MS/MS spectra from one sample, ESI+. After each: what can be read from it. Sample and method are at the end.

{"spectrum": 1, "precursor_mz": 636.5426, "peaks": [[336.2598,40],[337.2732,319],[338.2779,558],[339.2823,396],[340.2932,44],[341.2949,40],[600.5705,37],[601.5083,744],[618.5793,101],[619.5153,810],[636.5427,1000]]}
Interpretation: Losses from the precursor: NH3 to 619.5153, H2O + NH3 to 601.5083. Formula: undetermined. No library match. tR 7.3 min.

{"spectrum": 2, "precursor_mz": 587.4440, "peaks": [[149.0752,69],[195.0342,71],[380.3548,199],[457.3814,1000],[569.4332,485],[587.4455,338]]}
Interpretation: Losses from the precursor: H2O to 569.4332. Formula candidates: C32H63N2O5S+ (94% of fragment height). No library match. tR 5.5 min.

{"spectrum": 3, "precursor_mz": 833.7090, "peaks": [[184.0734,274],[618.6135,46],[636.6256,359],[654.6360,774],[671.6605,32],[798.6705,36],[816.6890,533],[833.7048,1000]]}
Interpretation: Tentative composition C47H98N2O7P+. Another ion of the same compound would help confirm this. tR 8.2 min.
Peak assignments: m/z 833.7048 C47H98N2O7P+ precursor | m/z 816.6890 C47H95NO7P+ loss of NH3 | m/z 798.6705 C47H93NO6P+ loss of H2O + NH3 | m/z 184.0734 C5H15NO4P+

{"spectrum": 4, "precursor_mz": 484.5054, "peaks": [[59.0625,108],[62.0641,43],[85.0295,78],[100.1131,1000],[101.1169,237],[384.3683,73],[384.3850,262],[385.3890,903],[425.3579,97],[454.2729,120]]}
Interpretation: Formula candidates: C31H66NO2+ (54% of fragment height). Top candidate: [M+H]+ of C31H65NO2. Under C31H66NO2+: main product ions: 384.3850 C24H50NO2+, 100.1131 C6H14N+. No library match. tR 5.2 min.

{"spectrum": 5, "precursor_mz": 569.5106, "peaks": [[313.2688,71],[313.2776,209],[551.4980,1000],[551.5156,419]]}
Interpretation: Composition C35H69O5+; not identified further. This scan alone may not settle the call. tR 8.0 min.

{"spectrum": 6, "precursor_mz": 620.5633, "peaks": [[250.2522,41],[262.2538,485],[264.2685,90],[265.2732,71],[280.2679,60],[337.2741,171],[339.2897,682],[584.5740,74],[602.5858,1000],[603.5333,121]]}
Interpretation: Composition C39H74NO4+; not identified further. tR 8.1 min.
Peak assignments: m/z 603.5333 C39H71O4+ loss of NH3 | m/z 339.2897 C21H39O3+ | m/z 337.2741 C21H37O3+ | m/z 264.2685 C18H34N+ | m/z 262.2538 C18H32N+ | m/z 250.2522 C17H32N+

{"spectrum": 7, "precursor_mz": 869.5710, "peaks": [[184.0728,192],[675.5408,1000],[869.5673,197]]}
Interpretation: Tentative composition C46H81N2O13+. tR 5.3 min.
Structure candidates for C46H80N2O13 [M+H]+, most likely first: Tilmicosin, CCC1OC(=O)CC(O)C(C)C(OC2OC(C)C(O)C(N(C)C)C2O)C(CCN2CC(C)CC(C)C2)CC(C)C(=O)C=CC(C)=CC1COC1OC(C)C(O)C(OC)C1OC 0.32 | none of these 0.68

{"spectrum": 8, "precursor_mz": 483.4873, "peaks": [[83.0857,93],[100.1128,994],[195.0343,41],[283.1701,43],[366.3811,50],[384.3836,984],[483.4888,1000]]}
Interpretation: Tentative composition C30H63N2O2+. tR 5.2 min.
Peak assignments: m/z 483.4888 C30H63N2O2+ precursor | m/z 384.3836 C24H50NO2+ loss of C6H13N | m/z 100.1128 C6H14N+ | m/z 83.0857 C6H11+

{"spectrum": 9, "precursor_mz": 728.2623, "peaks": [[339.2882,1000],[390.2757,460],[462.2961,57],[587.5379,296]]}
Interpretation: Formula candidates: C29H46NO20+ (72% of fragment height). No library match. tR 7.9 min.

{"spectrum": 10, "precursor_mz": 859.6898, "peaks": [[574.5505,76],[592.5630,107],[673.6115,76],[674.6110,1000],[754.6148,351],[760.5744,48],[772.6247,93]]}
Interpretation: Likely the lipid PC 40:2 (C48H92NO8P, [M+NH4]+). tR 7.3 min.
Peak assignments: m/z 772.6247 C44H87NO7P+ loss of C4H9NO | m/z 674.6110 C43H80NO4+

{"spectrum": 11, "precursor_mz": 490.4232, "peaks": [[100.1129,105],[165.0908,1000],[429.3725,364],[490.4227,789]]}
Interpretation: Likely formula C31H55NO3 ([M+H]+, ion C31H56NO3+). Likely class: Prenol lipids. tR 5.6 min.
Peak assignments: m/z 490.4227 C31H56NO3+ precursor | m/z 429.3725 C29H49O2+ loss of C2H7NO | m/z 165.0908 C10H13O2+ | m/z 100.1129 C6H14N+

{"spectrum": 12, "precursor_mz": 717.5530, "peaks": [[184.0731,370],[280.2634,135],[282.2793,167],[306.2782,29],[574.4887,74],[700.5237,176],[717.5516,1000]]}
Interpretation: Tentative composition C39H78N2O7P+. tR 5.3 min.
Peak assignments: m/z 717.5516 C39H78N2O7P+ precursor | m/z 700.5237 C39H75NO7P+ loss of NH3 | m/z 306.2782 C20H36NO+ | m/z 282.2793 C18H36NO+ | m/z 280.2634 C18H34NO+ | m/z 184.0731 C5H15NO4P+

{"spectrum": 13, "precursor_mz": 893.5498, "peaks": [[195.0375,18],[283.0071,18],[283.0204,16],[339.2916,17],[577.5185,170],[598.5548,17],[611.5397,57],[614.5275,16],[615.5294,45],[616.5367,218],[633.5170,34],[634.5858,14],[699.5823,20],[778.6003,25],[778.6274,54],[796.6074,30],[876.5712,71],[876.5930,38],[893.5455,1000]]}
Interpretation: Likely the lipid PI O-38:5 (C47H83O12P, [M+Na]+). Another ion of the same compound would help confirm this. tR 5.7 min.
Peak assignments: m/z 893.5455 C47H83NaO12P+ precursor | m/z 339.2916 C21H39O3+

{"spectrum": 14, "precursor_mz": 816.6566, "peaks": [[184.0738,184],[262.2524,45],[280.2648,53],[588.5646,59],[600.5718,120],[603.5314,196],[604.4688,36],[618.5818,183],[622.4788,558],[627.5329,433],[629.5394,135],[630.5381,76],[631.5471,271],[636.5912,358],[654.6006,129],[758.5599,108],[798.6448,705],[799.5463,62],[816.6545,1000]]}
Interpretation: Likely formula C46H89NO10 ([M+H]+, ion C46H90NO10+). tR 5.8 min.
Peak assignments: m/z 816.6545 C46H90NO10+ precursor | m/z 798.6448 C46H88NO9+ loss of H2O | m/z 654.6006 C40H80NO5+ | m/z 636.5912 C40H78NO4+ | m/z 631.5471 C37H75O7+ | m/z 618.5818 C40H76NO3+ | m/z 280.2648 C18H34NO+ | m/z 262.2524 C18H32N+

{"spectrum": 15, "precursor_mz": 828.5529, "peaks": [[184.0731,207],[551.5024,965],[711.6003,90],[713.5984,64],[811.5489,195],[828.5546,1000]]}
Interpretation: Tentative composition C41H83NO13P+. tR 5.6 min.
Peak assignments: m/z 828.5546 C41H83NO13P+ precursor | m/z 551.5024 C35H67O4+ | m/z 184.0731 C5H15NO4P+

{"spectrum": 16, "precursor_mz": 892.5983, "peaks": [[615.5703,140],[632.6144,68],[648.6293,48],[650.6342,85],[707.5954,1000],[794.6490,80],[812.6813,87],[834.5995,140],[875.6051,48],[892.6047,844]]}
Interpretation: Composition C50H87NO10P+; not identified further. tR 6.5 min.

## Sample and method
Organism: Mus musculus
Study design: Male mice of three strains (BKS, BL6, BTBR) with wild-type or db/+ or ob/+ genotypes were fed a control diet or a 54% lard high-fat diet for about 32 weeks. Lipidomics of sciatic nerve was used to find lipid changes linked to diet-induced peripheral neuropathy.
Run details: time: 36 weeks of age; material: sciatic nerve; method: QTOF positive mode; strain: BKS (C57BLKS/J); treatment: high-fat diet (54% kcal lard); genotype: db/+ heterozygote
Project: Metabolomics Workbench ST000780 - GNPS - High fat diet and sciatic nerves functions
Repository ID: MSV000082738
